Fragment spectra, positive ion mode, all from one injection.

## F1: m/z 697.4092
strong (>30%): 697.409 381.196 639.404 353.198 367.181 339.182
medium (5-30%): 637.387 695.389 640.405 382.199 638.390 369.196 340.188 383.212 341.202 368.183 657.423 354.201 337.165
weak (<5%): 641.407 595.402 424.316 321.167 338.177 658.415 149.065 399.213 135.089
Mass differences fit C2H4O2 to 637.387. No confident formula. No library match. Elutes at 7.5 min.

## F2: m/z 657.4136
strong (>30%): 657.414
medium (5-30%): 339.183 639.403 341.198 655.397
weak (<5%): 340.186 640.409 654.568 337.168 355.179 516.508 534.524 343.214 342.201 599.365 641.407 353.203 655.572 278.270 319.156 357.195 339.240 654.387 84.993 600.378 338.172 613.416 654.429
Mass differences fit H2O to 639.403. No confident formula. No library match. Elutes at 7.7 min.

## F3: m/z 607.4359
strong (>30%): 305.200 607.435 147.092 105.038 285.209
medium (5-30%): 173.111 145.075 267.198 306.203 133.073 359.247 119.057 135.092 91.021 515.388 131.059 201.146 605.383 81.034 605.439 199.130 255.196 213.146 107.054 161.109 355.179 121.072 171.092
Low-mass fragments fit 171.092 C11H11N2+, 147.092 C9H11N2+, 135.092 C8H11N2+, 81.034 C5H5O+. No confident formula. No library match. Elutes at 7.7 min.

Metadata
Sample origin: Sarcophyton glaucum
Acquired on: maXis
Preparation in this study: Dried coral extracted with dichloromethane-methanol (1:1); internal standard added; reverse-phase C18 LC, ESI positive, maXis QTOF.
Sample: method: C18 reverse phase, ESI positive, maXis; genotype: clade F; extract: dichloromethane-methanol (1:1); latitude and longitude as deposited: 7.54 N, 134.47 E; material: soft coral tissue, dried
Data set: Sarcophyton coral samples from Palau
